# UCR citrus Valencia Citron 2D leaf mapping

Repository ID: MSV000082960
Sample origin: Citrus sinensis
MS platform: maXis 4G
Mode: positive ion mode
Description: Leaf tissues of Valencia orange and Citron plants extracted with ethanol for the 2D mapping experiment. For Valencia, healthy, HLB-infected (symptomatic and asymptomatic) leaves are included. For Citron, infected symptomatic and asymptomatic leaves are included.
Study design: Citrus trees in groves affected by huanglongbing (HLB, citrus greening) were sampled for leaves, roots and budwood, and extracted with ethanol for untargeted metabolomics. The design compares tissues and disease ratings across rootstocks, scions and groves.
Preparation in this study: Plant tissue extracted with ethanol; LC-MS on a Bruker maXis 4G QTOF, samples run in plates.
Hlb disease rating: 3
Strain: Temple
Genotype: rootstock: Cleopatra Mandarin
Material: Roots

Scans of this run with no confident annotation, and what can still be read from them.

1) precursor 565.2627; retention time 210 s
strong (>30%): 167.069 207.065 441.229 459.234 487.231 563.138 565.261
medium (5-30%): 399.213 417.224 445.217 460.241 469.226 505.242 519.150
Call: Ion formula probably C29H41O11+.
Peaks:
m/z 167.069 C9H11O3+
m/z 207.065 C11H11O4+
m/z 399.213 C24H31O5+
m/z 417.224 C24H33O6+
m/z 445.217 C25H33O7+
m/z 459.234 C26H35O7+
m/z 460.241 C26H36O7+•
m/z 487.231 C27H35O8+ (loss of C2H6O3)
m/z 505.242 C27H37O9+ (loss of C2H4O2)
m/z 565.261 C29H41O11+ precursor

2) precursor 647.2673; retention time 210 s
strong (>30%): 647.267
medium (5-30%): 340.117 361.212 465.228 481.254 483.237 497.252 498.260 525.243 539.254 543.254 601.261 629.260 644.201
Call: Ion formula probably C31H44NaO13+.
Peaks:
m/z 498.260 C29H38O7+•
m/z 601.261 C30H42NaO11+ (loss of CH2O2)
m/z 647.267 C31H44NaO13+ precursor

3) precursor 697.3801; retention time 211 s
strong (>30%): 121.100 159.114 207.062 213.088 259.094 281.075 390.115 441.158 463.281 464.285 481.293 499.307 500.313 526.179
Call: Ion formula probably C36H57O13+. This scan alone may not settle the call.

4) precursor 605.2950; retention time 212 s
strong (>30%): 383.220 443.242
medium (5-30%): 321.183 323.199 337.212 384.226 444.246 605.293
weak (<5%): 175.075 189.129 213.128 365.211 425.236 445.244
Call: Likely formula C32H44O11 ([M+H]+, ion C32H45O11+).
Peaks:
m/z 175.075 C11H11O2+
m/z 321.183 C22H25O2+
m/z 323.199 C22H27O2+
m/z 383.220 C24H31O4+
m/z 443.242 C26H35O6+
m/z 605.293 C32H45O11+ precursor
Ranked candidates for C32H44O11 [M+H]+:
CC(=O)OC1C(c2ccc(=O)oc2)C2(C)CCC3C(CCC4CC(OC5OC(CO)C(O)C(O)C5O)CCC43C)C23OC13 0.23
CC(=O)OC1CC2(O)C3CCC4=CC(OC5OC(CO)C(O)C(O)C5O)CCC4(C)C3CCC2(C)C1c1ccc(=O)oc1 0.07
other 0.70

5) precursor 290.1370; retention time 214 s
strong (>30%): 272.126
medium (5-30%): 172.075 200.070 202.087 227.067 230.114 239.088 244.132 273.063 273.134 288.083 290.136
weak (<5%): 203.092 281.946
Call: Likely formula C16H19NO4 ([M+H]+, ion C16H20NO4+). This scan alone may not settle the call.
Peaks:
m/z 172.075 C11H10NO+
m/z 200.070 C12H10NO2+ (loss of C4H10O2)
m/z 244.132 C15H18NO2+ (loss of CH2O2)
m/z 272.126 C16H18NO3+ (loss of H2O)
m/z 273.134 C16H19NO3+•
m/z 290.136 C16H20NO4+ precursor

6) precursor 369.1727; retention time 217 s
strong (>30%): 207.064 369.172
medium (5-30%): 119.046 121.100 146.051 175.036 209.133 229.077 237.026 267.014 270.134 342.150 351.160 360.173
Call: Small ions: 121.100 C9H13+.

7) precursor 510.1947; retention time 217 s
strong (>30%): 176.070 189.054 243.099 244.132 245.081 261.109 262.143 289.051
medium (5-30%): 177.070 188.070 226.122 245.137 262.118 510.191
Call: Tentative formulas, best first: C24H32NO11+ 0.69. Top candidate: [M+NH4]+ of C24H28O11. Assuming C24H32NO11+: peaks explained: 262.143 C15H20NO3+, 261.109 C15H17O4+, 244.132 C15H18NO2+, 243.099 C15H15O3+, 226.122 C15H16NO+, 189.054 C11H9O3+, 188.070 C11H10NO2+, 177.070 C14H9+, 176.070 C10H10NO2+.

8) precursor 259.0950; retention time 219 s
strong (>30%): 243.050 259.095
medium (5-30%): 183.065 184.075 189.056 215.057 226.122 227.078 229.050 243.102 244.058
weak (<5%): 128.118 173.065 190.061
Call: Ion formula probably C15H15O4+.
